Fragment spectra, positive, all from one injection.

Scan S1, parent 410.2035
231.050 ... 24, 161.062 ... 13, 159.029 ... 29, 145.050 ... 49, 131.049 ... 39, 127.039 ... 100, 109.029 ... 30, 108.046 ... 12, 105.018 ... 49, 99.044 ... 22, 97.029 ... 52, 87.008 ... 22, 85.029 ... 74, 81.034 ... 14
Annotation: C17H32NO10+; most likely C17H28O10 as [M+NH4]+. No structure assigned. Observed at 3.4 min.
Peak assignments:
- 81.034 C5H5O+
- 85.029 C4H5O2+
- 87.008 C3H3O3+
- 97.029 C5H5O2+
- 99.044 C5H7O2+
- 105.018 C3H5O4+
- 109.029 C6H5O2+
- 127.039 C6H7O3+
- 131.049 C9H7O+
- 145.050 C6H9O4+
- 159.029 C6H7O5+
Structure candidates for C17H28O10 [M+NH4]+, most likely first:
- CCCCCCCC(=O)OC1OC(COC(=O)CC(=O)O)C(O)C(O)C1O (in silico): 0.19
- not listed: 0.81

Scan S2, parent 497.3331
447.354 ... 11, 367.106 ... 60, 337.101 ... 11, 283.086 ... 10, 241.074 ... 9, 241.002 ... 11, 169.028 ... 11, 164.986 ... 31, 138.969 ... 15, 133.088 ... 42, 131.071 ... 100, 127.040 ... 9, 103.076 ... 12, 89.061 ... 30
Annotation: Small ions: 131.071 C6H11O3+, 103.076 C5H11O2+. Observed at 3.4 min.

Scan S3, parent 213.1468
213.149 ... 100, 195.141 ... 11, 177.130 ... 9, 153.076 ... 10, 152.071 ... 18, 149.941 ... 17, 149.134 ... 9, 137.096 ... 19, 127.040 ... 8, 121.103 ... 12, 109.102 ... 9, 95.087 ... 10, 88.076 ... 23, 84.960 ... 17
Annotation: Best ion formula, uncertain: C12H21O3+. Observed at 3.4 min.

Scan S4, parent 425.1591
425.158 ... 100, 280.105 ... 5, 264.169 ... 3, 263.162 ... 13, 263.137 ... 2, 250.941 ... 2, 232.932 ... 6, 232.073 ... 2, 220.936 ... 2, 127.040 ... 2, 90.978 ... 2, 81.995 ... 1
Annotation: Best ion formula, uncertain: C22H26NaO7+. Another ion of the same compound would help confirm this. Observed at 3.4 min.

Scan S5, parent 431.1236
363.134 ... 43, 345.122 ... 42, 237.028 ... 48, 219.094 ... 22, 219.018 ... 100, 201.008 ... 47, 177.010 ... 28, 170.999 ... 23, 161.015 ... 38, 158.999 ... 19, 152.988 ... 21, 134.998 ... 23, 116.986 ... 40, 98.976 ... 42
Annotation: Neutral losses: C3H2O3 to 345.122. Formula candidates: C16H23N4O8S+ (94% of fragment height). Observed at 3.4 min.

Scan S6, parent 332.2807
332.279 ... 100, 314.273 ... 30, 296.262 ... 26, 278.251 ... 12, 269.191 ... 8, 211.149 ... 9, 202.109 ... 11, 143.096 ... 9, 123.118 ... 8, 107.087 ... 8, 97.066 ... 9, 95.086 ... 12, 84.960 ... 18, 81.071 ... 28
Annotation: Best ion formula, uncertain: C18H38NO4+. This scan alone may not settle the call. Observed at 3.4 min.

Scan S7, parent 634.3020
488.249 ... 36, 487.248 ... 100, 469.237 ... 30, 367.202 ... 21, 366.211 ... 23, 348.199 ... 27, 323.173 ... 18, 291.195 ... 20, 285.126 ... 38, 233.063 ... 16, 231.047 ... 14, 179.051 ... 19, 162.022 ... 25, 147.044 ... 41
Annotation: C28H48N3O11S+; most likely C28H47N3O11S as [M+H]+. No structure assigned. Observed at 3.4 min.
Peak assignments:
- 147.044 C9H7O2+
- 162.022 C5H8NO3S+
- 179.051 C8H9N3S+•
- 291.195 C18H27O3+
- 323.173 C17H25NO5+•
- 348.199 C20H30NO2S+
- 487.248 C23H39N2O7S+
Structure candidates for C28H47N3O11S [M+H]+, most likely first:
- CCCCCC(O)C=CC1C(SCC(NC(=O)CCC(N)C(=O)O)C(=O)NCC(=O)O)CC(O)C1CC(O)CCC(=O)O (in silico): 0.15
- not listed: 0.85

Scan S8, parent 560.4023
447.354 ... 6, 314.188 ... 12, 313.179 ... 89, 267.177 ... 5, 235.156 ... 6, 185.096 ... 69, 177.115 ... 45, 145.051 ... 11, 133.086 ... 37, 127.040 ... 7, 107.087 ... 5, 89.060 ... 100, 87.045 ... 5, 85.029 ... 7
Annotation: Small ions: 127.040 C6H7O3+, 89.060 C4H9O2+, 87.045 C4H7O2+, 85.029 C4H5O2+. Observed at 3.5 min.

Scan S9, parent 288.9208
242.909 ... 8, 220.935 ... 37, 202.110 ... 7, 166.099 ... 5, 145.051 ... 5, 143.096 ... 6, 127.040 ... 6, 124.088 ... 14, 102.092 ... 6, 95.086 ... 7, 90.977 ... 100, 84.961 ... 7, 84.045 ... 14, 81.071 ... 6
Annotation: Reads as inorganic or metal-containing ion. This scan alone may not settle the call. Observed at 3.5 min.

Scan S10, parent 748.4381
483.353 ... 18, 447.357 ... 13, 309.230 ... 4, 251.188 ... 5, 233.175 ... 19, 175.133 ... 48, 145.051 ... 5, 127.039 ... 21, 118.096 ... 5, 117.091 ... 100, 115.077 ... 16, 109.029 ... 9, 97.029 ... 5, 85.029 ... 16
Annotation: Small ions: 127.039 C6H7O3+, 97.029 C5H5O2+, 85.029 C4H5O2+. Observed at 3.5 min.

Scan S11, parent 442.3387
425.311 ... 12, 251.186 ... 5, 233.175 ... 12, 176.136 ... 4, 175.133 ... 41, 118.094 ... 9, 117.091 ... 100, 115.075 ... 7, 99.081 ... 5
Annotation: Likely PPG (7), CC(O)COC(C)COC(C)COC(C)COC(C)COC(C)COC(C)CO (C21H44O8, [M+NH4]+). Class: Organooxygen compounds. Observed at 3.5 min.
Peak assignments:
- 99.081 C6H11O+
- 115.075 C6H11O2+
- 117.091 C6H13O2+
- 175.133 C9H19O3+
- 233.175 C12H25O4+
- 251.186 C12H27O5+
- 425.311 C21H45O8+ (loss of NH3)
Structure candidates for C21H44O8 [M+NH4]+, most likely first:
- PPG (7), CC(O)COC(C)COC(C)COC(C)COC(C)COC(C)COC(C)CO: 0.75
- CC(O)COCC(C)OCC(C)OCC(C)OCC(C)OCC(C)OCC(C)O: 0.04
- not listed: 0.21

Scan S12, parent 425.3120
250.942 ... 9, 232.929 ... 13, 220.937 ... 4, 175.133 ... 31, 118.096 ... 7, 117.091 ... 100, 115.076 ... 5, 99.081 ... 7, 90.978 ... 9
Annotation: Likely PPG (7), CC(O)COC(C)COC(C)COC(C)COC(C)COC(C)COC(C)CO (C21H44O8, [M+H]+). Class: Organooxygen compounds. Observed at 3.5 min.
Peak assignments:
- 99.081 C6H11O+
- 115.076 C6H11O2+
- 117.091 C6H13O2+
- 175.133 C9H19O3+
Structure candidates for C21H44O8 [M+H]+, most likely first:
- PPG (7), CC(O)COC(C)COC(C)COC(C)COC(C)COC(C)COC(C)CO: 0.77
- CC(O)COCC(C)OCC(C)OCC(C)OCC(C)OCC(C)OCC(C)O: 0.04
- not listed: 0.19

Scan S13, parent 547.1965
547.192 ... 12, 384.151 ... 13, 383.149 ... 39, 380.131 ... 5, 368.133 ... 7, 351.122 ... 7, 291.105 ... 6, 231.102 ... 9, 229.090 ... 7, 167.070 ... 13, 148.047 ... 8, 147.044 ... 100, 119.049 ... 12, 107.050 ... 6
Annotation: C31H31O9+; most likely C31H30O9 as [M+H]+. No structure assigned. Observed at 3.5 min.
Peak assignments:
- 119.049 C8H7O+
- 147.044 C9H7O2+
- 167.070 C9H11O3+
- 231.102 C14H15O3+
- 351.122 C21H19O5+
- 383.149 C22H23O6+
- 547.192 C31H31O9+ precursor

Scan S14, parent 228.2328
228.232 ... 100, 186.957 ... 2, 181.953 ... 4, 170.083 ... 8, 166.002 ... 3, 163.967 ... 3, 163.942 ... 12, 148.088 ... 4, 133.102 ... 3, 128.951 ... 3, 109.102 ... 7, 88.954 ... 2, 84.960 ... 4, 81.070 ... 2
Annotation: Best ion formula, uncertain: C14H30NO+. This scan alone may not settle the call. Observed at 3.5 min.

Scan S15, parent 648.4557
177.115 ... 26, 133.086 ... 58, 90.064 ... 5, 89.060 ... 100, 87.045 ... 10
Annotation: Best ion formula, uncertain: C30H66NO13+. Class: Organooxygen compounds. Observed at 3.5 min.
Peak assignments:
- 87.045 C4H7O2+
- 89.060 C4H9O2+
- 133.086 C6H13O3+
- 177.115 C11H15NO+•

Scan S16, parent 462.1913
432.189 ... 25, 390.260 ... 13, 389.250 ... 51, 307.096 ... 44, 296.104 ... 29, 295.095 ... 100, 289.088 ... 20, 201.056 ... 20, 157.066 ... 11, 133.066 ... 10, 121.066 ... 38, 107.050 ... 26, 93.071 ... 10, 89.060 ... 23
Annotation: Best ion formula, uncertain: C27H28NO6+. Observed at 3.5 min.
Peak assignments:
- 93.071 C7H9+
- 133.066 C9H9O+
- 295.095 C18H15O4+
- 296.104 C18H16O4+•
- 307.096 C19H15O4+
Structure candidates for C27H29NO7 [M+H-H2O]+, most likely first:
- COc1ccc(-c2cc(=O)oc3cc(OC(C)C(=O)NCC4CCC(C(=O)O)CC4)ccc23)cc1: 0.14
- COc1ccc(-c2cc(=O)oc3c(C)c(OCC(=O)NCC4CCC(C(=O)O)CC4)ccc23)cc1: 0.04
- not listed: 0.82

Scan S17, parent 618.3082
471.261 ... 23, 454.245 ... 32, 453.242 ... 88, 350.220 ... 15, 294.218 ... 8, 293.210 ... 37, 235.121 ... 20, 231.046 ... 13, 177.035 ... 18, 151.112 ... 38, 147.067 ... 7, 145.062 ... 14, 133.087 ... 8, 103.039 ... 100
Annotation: Best ion formula, uncertain: C28H48N3O10S+. This scan alone may not settle the call. Observed at 3.6 min.
Peak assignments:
- 103.039 C4H7O3+
- 151.112 C10H15O+
- 177.035 C8H7N3S+•
- 231.046 C4H11N2O9+
- 235.121 C13H17NO3+•
- 293.210 C18H29O3+
- 294.218 C16H28N3O2+
- 350.220 C19H30N2O4+•

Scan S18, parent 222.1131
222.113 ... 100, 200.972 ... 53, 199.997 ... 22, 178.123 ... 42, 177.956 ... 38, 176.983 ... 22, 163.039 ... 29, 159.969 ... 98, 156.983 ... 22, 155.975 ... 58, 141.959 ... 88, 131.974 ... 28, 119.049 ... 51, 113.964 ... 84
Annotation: Best ion formula, uncertain: C12H16NO3+. This scan alone may not settle the call. Some main peaks are unassigned, so the spectrum may be mixed. Observed at 3.6 min.

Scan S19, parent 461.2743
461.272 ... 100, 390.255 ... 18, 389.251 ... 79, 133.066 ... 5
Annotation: Best ion formula, uncertain: C21H42NaO9+. This scan alone may not settle the call. Observed at 3.6 min.
Peak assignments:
- 389.251 C18H38NaO7+ (loss of C3H4O2)
- 461.272 C21H42NaO9+ precursor
Structure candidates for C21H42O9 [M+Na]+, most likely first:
- CCCCCCOCCOCCOCCOCCOCCOCCOCCC(=O)O: 0.26
- CC(O)COC(C)COC(C)COC(C)COC(C)COC(C)COCCC(=O)O: 0.05
- not listed: 0.69

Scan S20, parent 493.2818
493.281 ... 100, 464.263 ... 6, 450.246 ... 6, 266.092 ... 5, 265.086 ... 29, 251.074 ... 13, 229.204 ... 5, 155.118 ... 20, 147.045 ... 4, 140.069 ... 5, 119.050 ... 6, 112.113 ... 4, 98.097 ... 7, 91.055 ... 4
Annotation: Tentatively O=C1C2c3cc(ccc3OC2c2ccc(O)cc2)C2CC(O)=NCCCN1CCCCNCCCN2 or a related isomer (C28H36N4O4, [M+H]+). Class: 2-arylbenzofuran flavonoids. Observed at 3.6 min.
Peak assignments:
- 91.055 C7H7+
- 98.097 C6H12N+
- 140.069 C5H8N4O+•
- 155.118 C8H15N2O+
- 265.086 C17H13O3+
- 493.281 C28H37N4O4+ precursor
Structure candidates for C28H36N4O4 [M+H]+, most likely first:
- O=C1C2c3cc(ccc3OC2c2ccc(O)cc2)C2CC(O)=NCCCN1CCCCNCCCN2: 0.37
- O=C1CC2NCCCCNCCCN(CCCN1)C(=O)C1c3cc2ccc3OC1c1ccc(O)cc1: 0.08
- O=C1CC2NCCCNCCCCN(CCCN1)C(=O)C=Cc1ccc(O)c(c1)Oc1ccc2cc1: 0.08
- O=C1CC2NCCCNCCCCN(CCCN1)C(=O)C1c3c(cccc32)OC1c1ccc(O)cc1: 0.06
- not listed: 0.41

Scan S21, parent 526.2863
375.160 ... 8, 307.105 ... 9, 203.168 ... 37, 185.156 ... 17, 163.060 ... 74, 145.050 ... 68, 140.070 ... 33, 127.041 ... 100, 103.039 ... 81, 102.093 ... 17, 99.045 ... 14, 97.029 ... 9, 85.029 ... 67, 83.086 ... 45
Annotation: Best ion formula, uncertain: C23H44NO12+. Observed at 3.6 min.
Peak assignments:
- 83.086 C6H11+
- 85.029 C4H5O2+
- 97.029 C5H5O2+
- 99.045 C5H7O2+
- 103.039 C4H7O3+
- 145.050 C6H9O4+
- 163.060 C6H11O5+
- 203.168 C14H21N+•

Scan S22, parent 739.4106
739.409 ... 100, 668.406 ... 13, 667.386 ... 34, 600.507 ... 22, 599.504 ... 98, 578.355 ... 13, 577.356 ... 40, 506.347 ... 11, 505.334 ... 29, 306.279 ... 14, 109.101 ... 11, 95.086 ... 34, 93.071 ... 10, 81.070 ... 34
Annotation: Neutral losses: C6H10O5 to 577.356. Small ions: 109.101 C8H13+, 95.086 C7H11+, 93.071 C7H9+, 81.070 C6H9+. Observed at 3.6 min.

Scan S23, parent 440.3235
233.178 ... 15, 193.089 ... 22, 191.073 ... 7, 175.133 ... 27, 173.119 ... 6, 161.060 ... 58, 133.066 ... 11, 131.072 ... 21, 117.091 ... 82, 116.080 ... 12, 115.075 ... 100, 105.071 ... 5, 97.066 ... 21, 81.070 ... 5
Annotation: C21H46NO8+; most likely C21H42O8 as [M+NH4]+. No structure assigned. Class: Organooxygen compounds. This scan alone may not settle the call. Observed at 3.6 min.
Peak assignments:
- 81.070 C6H9+
- 105.071 C8H9+
- 115.075 C6H11O2+
- 117.091 C6H13O2+
- 133.066 C9H9O+
- 161.060 C10H9O2+
- 175.133 C9H19O3+
- 233.178 C15H23NO+•
Structure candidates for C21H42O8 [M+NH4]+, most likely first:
- CC(O)COC(C)COC(C)COC(C)COC(C)COC(C)COCC1CO1 (in silico): 0.10
- not listed: 0.90

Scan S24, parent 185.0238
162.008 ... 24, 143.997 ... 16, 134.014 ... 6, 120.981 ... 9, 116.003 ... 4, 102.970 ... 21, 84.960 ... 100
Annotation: Probably not a sample metabolite as such: calcium adduct ion, CaC5H9N2O3+. Observed at 3.6 min.

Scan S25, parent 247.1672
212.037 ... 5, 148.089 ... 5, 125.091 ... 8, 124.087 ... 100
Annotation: Best ion formula, uncertain: C12H19N6+. This scan alone may not settle the call. Observed at 3.7 min.
Peak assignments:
- 124.087 C6H10N3+

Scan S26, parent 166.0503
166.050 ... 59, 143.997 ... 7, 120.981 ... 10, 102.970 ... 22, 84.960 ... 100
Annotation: Probably not a sample metabolite as such: calcium adduct ion, CaC2H12N3O3+. Observed at 3.7 min.

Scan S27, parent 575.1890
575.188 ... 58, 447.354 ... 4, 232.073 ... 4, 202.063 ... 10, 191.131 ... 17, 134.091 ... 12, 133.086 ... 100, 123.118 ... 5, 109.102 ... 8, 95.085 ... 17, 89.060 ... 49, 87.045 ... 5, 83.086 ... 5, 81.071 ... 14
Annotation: Small ions: 109.102 C8H13+, 95.085 C7H11+, 89.060 C4H9O2+, 83.086 C6H11+, 81.071 C6H9+. Observed at 3.7 min.

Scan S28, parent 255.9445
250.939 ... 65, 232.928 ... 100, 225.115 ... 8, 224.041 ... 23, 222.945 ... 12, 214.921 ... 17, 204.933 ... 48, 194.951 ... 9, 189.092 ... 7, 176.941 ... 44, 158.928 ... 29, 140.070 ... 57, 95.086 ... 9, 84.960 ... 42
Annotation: Reads as inorganic or metal-containing ion. Observed at 3.7 min.

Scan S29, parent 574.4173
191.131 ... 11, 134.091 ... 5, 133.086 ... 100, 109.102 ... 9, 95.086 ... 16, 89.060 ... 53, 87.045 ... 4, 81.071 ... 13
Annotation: C27H60NO11+; most likely C27H56O11 as [M+NH4]+. No structure assigned. Class: Organooxygen compounds. Observed at 3.7 min.
Peak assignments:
- 81.071 C6H9+
- 87.045 C4H7O2+
- 89.060 C4H9O2+
- 95.086 C7H11+
- 133.086 C6H13O3+
- 191.131 C12H17NO+•
Structure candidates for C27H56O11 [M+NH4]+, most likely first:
- CC(CO)OCC(C)OCC(C)OCC(C)OCC(C)OCC(C)OCC(C)OCCOCCOCCO (in silico): 0.14
- not listed: 0.86

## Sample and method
Species: Zea mays
Mass spectrometer: Q-Exactive
Preparation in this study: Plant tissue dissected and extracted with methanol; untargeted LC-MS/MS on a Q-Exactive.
Material: corn plant tissue
Extract: methanol
Treatment: untreated control
Dataset: Corn-Bacillus Interaction V
Tags: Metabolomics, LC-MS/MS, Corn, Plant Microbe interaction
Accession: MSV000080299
